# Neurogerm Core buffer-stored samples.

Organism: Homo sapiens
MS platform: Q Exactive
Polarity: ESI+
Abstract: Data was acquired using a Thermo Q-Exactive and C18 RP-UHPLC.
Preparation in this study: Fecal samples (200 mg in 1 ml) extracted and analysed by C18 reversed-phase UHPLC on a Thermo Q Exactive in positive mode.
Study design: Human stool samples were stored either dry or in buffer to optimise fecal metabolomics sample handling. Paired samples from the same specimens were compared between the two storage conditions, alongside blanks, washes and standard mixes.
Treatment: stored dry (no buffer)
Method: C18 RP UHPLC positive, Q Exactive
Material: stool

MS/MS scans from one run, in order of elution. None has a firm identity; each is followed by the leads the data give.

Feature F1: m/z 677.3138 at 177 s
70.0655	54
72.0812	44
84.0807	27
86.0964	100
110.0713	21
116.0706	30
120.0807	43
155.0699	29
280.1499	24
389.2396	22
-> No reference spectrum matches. No formula scored well. Low-mass fragments fit 120.0807 C8H10N+, 116.0706 C5H10NO2+, 110.0713 C5H8N3+, 86.0964 C5H12N+, 84.0807 C5H10N+, 72.0812 C4H10N+, 70.0655 C4H8N+.

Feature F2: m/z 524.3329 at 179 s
86.0601	21	C4H8NO+
112.0757	21	C6H10NO+
124.0757	32	C7H10NO+
142.0863	100	C7H12NO2+
168.1019	48	C9H14NO2+
191.1431	64	C13H19O+
220.1333	25	C13H18NO2+
276.1954	23	C17H26NO2+
446.3011	24	C25H40N3O4+ (loss of C2H6O3)
506.3224	19	C27H44N3O6+ (loss of H2O)
-> Ion formula probably C27H46N3O7+.

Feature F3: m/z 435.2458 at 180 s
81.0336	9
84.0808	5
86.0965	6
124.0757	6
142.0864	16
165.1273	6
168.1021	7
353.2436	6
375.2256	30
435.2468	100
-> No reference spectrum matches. No formula scored well. Losses from the precursor: C2H4O2 to 375.2256. Low-mass fragments fit 165.1273 C11H17O+, 142.0864 C7H12NO2+, 124.0757 C7H10NO+, 86.0965 C5H12N+, 84.0808 C5H10N+, 81.0336 C5H5O+.

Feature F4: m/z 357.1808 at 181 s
69.0702	12	C5H9+
70.0653	7	C4H8N+
84.0808	12	C5H10N+
86.0965	12	C5H12N+
96.0443	91	C5H6NO+
120.0807	48	C8H10N+
146.0600	27	C9H8NO+
166.0862	27	C9H12NO2+
311.1132	36
357.1814	100	precursor
-> C20H25N2O4+; most likely C20H24N2O4 as [M+H]+. No structure assigned.

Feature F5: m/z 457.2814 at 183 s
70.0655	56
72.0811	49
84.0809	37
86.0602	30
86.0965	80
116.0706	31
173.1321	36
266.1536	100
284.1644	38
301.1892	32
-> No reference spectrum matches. No formula scored well. Low-mass fragments fit 173.1321 C13H17+, 116.0706 C5H10NO2+, 86.0965 C5H12N+, 86.0602 C4H8NO+, 84.0809 C5H10N+, 72.0811 C4H10N+, 70.0655 C4H8N+.

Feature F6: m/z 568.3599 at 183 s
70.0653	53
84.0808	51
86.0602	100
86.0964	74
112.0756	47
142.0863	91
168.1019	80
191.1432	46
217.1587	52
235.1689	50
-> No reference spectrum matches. Tentative formulas, best first: C27H55NO9P+ 0.70; C32H51NNaO6+ 0.20; C29H50N3O8+ 0.10. Top candidate: [M+H]+ of C27H54NO9P. Under C27H55NO9P+: main product ions: 235.1689 C15H23O2+, 217.1587 C15H21O+, 191.1432 C13H19O+, 168.1019 C9H14NO2+, 142.0863 C7H12NO2+, 112.0756 C6H10NO+, 86.0964 C5H12N+, 86.0602 C4H8NO+, 84.0808 C5H10N+, 70.0653 C4H8N+.

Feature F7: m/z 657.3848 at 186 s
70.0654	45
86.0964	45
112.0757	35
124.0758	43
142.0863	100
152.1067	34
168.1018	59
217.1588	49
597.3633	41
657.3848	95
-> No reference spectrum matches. No formula scored well. Losses from the precursor: C2H4O2 to 597.3633. Low-mass fragments fit 142.0863 C7H12NO2+, 124.0758 C7H10NO+, 112.0757 C6H10NO+, 86.0964 C5H12N+, 70.0654 C4H8N+.

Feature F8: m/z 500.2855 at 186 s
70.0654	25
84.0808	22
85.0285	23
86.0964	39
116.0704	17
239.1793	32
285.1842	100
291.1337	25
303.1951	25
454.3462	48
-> Ion formula probably C25H42NO9+.

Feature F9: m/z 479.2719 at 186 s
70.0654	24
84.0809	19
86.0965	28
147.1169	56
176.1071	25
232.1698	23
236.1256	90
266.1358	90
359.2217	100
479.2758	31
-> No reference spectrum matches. No formula scored well. Low-mass fragments fit 147.1169 C11H15+, 86.0965 C5H12N+, 84.0809 C5H10N+, 70.0654 C4H8N+.

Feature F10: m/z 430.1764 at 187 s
70.0654	11	C4H8N+
72.0812	7	C4H10N+
84.0808	11	C5H10N+
86.0964	17	C5H12N+
89.0597	15
116.0708	7	C5H10NO2+
159.0651	7	C7H11O4+
216.1230	29	C10H18NO4+
413.1537	7
430.1776	100	precursor
-> C20H29N3NaO4S+; most likely C20H29N3O4S as [M+Na]+. No structure assigned. Another ion of the same compound would help confirm this.

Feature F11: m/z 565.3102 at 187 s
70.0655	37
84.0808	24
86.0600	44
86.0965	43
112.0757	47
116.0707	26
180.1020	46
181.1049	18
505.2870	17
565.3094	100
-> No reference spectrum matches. No formula scored well. Low-mass fragments fit 116.0707 C5H10NO2+, 112.0757 C6H10NO+, 86.0965 C5H12N+, 86.0600 C4H8NO+, 84.0808 C5H10N+, 70.0655 C4H8N+.

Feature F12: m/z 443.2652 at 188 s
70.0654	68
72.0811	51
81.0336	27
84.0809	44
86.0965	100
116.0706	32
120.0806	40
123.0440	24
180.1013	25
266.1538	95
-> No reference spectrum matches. Tentative formulas, best first: C24H35N4O4+ 0.23. Low-mass fragments fit 123.0440 C7H7O2+, 120.0806 C8H10N+, 116.0706 C5H10NO2+, 86.0965 C5H12N+, 84.0809 C5H10N+, 81.0336 C5H5O+, 72.0811 C4H10N+, 70.0654 C4H8N+.

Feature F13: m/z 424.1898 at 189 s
86.0965	11	C5H12N+
98.0600	13	C5H8NO+
108.0443	18	C6H6NO+
124.0393	18	C6H6NO2+
125.1073	14	C7H13N2+
172.0063	100	C6H6NO3S+
236.1645	20	C14H22NO2+
257.0952	22
406.1797	10	C20H28N3O4S+ (loss of H2O)
424.1897	30	precursor
-> Ion formula probably C20H30N3O5S+.

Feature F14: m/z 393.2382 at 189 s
67.0546	4
69.0338	100	C4H5O+
86.0965	8	C5H12N+
113.0597	33	C6H9O2+
149.0234	5	C8H5O3+
202.1590	4
237.1961	10	C14H25N2O+
263.1750	8	C15H23N2O2+
281.1855	15	C15H25N2O3+
393.2386	41	precursor
-> Tentatively CC(C)CNCC(O)C(Cc1ccccc1)NC(=O)OC1COC2OCCC12 (C21H32N2O5, [M+H]+). Likely class: Benzene and substituted derivatives.
Candidates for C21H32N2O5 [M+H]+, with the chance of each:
- CC(C)CNCC(O)C(Cc1ccccc1)NC(=O)OC1COC2OCCC12, p=54%
- none of these, p=46%

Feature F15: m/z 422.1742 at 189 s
70.0654	17	C4H8N+
98.0600	100	C5H8NO+
108.0444	12	C6H6NO+
120.0808	21	C8H10N+
143.0816	14	C6H11N2O2+
156.0114	49	C6H6NO2S+
158.0965	11	C11H12N+
176.1070	13	C11H14NO+
231.1258	16	C14H17NO2+•
422.1739	57	precursor
-> Ion formula probably C20H28N3O5S+.
Candidates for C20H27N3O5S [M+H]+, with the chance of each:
- CC(CN(CC(O)C(N)Cc1ccccc1)S(=O)(=O)c1ccc(N)cc1)C(=O)O (in silico), p=11%
- none of these, p=89%

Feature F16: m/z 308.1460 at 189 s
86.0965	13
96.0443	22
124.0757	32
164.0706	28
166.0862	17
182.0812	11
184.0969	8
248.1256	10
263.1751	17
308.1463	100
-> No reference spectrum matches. Tentative formulas, best first: C11H22N3O7+ 0.36; C12H26N3O2S2+ 0.09. Losses from the precursor: C2H4O2 to 248.1256. Low-mass fragments fit 124.0757 C7H10NO+, 96.0443 C5H6NO+, 86.0965 C5H12N+.

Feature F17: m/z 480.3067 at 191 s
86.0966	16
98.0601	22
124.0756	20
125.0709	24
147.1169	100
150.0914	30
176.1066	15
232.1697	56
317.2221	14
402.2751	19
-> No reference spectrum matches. Tentative formulas, best first: C25H42N3O6+ 0.77. Top candidate: [M+H]+ of C25H41N3O6. Under C25H42N3O6+: main product ions: 402.2751 C23H36N3O3+, 317.2221 C19H29N2O2+, 232.1697 C15H22NO+, 176.1066 C11H14NO+, 150.0914 C9H12NO+, 147.1169 C11H15+, 125.0709 C6H9N2O+, 124.0756 C7H10NO+, 98.0601 C5H8NO+, 86.0966 C5H12N+.

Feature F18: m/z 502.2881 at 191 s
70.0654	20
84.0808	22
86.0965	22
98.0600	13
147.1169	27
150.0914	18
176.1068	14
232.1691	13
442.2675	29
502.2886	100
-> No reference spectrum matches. No formula scored well. Losses from the precursor: C2H4O2 to 442.2675. Low-mass fragments fit 150.0914 C9H12NO+, 147.1169 C11H15+, 98.0600 C5H8NO+, 86.0965 C5H12N+, 84.0808 C5H10N+, 70.0654 C4H8N+.

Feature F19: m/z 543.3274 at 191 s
70.0654	45	C4H8N+
84.0809	40	C5H10N+
86.0601	100	C4H8NO+
86.0965	69	C5H12N+
112.0757	62	C6H10NO+
142.0863	86	C7H12NO2+
152.1069	42	C9H14NO+
180.1016	57	C10H14NO2+
217.1590	52	C15H21O+
235.1694	49	C15H23O2+
-> Ion formula probably C27H47N2O9+.

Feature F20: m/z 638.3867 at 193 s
70.0654	47	C4H8N+
72.0811	9	C4H10N+
86.0965	7	C5H12N+
183.1491	21	C10H19N2O+
186.1238	24	C8H16N3O2+
211.1440	14	C11H19N2O2+
214.1190	13	C9H16N3O3+
215.1392	100	C10H19N2O3+
311.1708	9
425.2757	16	C21H37N4O5+
-> C30H52N7O8+; most likely C30H51N7O8 as [M+H]+. No structure assigned.

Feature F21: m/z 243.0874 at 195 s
70.0655	4
81.0336	4	C5H5O+
86.0966	3
116.0704	2
159.1492	2
172.0869	15	C10H10N3+ (loss of C2HNO2)
198.1485	2
200.0824	3	C11H10N3O+ (loss of HNCO)
216.0769	14	C11H10N3O2+ (loss of HCN)
243.0875	100	precursor
-> Likely lumichrome, Cc1cc2nc3[nH]c(=O)[nH]c(=O)c3nc2cc1C (C12H10N4O2, [M+H]+).
Candidates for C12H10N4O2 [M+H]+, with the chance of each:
- lumichrome, Cc1cc2nc3[nH]c(=O)[nH]c(=O)c3nc2cc1C, p=83%
- none of these, p=17%

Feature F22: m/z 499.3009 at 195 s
86.0601	33	C4H8NO+
86.0965	24	C5H12N+
112.0757	23	C6H10NO+
124.0756	34	C7H10NO+
142.0862	100	C7H12NO2+
152.1070	29	C9H14NO+
168.1021	22	C9H14NO2+
191.1428	65	C13H19O+
276.1954	27	C17H26NO2+
421.2701	32	C23H37N2O5+ (loss of C2H6O3)
-> Ion formula probably C25H43N2O8+.

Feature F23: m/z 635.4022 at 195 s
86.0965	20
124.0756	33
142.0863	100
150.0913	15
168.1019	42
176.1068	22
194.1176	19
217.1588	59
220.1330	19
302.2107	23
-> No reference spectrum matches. Tentative formulas, best first: C33H55N4O8+ 0.18. Low-mass fragments fit 150.0913 C9H12NO+, 142.0863 C7H12NO2+, 124.0756 C7H10NO+, 86.0965 C5H12N+.

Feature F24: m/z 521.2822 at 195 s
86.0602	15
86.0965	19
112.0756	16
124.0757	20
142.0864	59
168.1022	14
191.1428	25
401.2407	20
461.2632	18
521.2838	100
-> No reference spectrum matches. Tentative formulas, best first: C25H42N2NaO8+ 0.13. Losses from the precursor: C2H4O2 to 461.2632. Low-mass fragments fit 142.0864 C7H12NO2+, 124.0757 C7H10NO+, 112.0756 C6H10NO+, 86.0965 C5H12N+, 86.0602 C4H8NO+.

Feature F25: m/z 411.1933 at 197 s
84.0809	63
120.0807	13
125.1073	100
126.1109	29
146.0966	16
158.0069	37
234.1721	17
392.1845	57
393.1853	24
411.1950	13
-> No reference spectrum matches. No formula scored well. Low-mass fragments fit 146.0966 C10H12N+, 125.1073 C7H13N2+, 120.0807 C8H10N+, 84.0809 C5H10N+.

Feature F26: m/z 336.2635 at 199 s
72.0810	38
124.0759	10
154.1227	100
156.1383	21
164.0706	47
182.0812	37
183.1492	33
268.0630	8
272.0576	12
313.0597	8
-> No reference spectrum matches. Tentative formulas, best first: C19H34N3O2+ 0.25. Low-mass fragments fit 156.1383 C9H18NO+, 154.1227 C9H16NO+, 124.0759 C7H10NO+, 72.0810 C4H10N+.

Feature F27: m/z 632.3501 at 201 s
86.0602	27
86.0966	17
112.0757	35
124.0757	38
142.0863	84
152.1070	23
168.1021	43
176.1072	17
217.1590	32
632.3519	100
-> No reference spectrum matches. Tentative formulas, best first: C27H54NO15+ 0.30. Low-mass fragments fit 152.1070 C9H14NO+, 142.0863 C7H12NO2+, 124.0757 C7H10NO+, 112.0757 C6H10NO+, 86.0966 C5H12N+, 86.0602 C4H8NO+.

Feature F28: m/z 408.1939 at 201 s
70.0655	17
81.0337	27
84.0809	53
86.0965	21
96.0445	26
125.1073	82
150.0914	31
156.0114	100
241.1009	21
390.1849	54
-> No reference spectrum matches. Tentative formulas, best first: C20H30N3O4S+ 0.36. Losses from the precursor: H2O to 390.1849. Low-mass fragments fit 150.0914 C9H12NO+, 125.1073 C7H13N2+, 96.0445 C5H6NO+, 86.0965 C5H12N+, 84.0809 C5H10N+, 81.0337 C5H5O+, 70.0655 C4H8N+.

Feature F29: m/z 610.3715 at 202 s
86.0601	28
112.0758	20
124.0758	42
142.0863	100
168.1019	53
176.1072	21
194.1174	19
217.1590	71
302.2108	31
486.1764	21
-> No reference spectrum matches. Tentative formulas, best first: C29H57NO10P+ 0.60. Top candidate: [M+H]+ of C29H56NO10P. Under C29H57NO10P+: fragment formulas: 302.2108 C19H28NO2+, 217.1590 C15H21O+, 194.1174 C11H16NO2+, 176.1072 C11H14NO+, 168.1019 C9H14NO2+, 142.0863 C7H12NO2+, 124.0758 C7H10NO+, 112.0758 C6H10NO+, 86.0601 C4H8NO+.

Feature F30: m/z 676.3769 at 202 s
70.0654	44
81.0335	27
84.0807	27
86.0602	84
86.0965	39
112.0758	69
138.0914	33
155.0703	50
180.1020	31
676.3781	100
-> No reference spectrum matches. Tentative formulas, best first: C29H58NO16+ 0.35. Low-mass fragments fit 155.0703 C8H11O3+, 138.0914 C8H12NO+, 112.0758 C6H10NO+, 86.0965 C5H12N+, 86.0602 C4H8NO+, 84.0807 C5H10N+, 81.0335 C5H5O+, 70.0654 C4H8N+.

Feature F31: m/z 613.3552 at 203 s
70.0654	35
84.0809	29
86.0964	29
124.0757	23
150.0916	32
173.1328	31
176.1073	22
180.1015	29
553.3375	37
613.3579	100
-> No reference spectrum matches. No formula scored well. Low-mass fragments fit 173.1328 C13H17+, 150.0916 C9H12NO+, 124.0757 C7H10NO+, 86.0964 C5H12N+, 84.0809 C5H10N+, 70.0654 C4H8N+.

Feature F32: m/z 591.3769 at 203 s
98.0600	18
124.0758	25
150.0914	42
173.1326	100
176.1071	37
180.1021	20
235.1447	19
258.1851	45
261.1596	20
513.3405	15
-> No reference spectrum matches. Tentative formulas, best first: C31H51N4O7+ 0.22; C36H51N2O5+ 0.16; C29H56N2O8P+ 0.08. Low-mass fragments fit 173.1326 C13H17+, 150.0914 C9H12NO+, 124.0758 C7H10NO+, 98.0600 C5H8NO+.

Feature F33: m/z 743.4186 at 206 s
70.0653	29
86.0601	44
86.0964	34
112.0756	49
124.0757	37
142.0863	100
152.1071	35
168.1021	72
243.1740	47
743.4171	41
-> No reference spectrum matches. No formula scored well. Low-mass fragments fit 152.1071 C9H14NO+, 142.0863 C7H12NO2+, 124.0757 C7H10NO+, 112.0756 C6H10NO+, 86.0964 C5H12N+, 86.0601 C4H8NO+, 70.0653 C4H8N+.

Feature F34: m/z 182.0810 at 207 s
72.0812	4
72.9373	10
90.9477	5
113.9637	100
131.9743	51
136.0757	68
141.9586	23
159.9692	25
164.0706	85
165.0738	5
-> Ion formula probably C9H12NO3+. Much of the strong signal is not assigned to this ion.
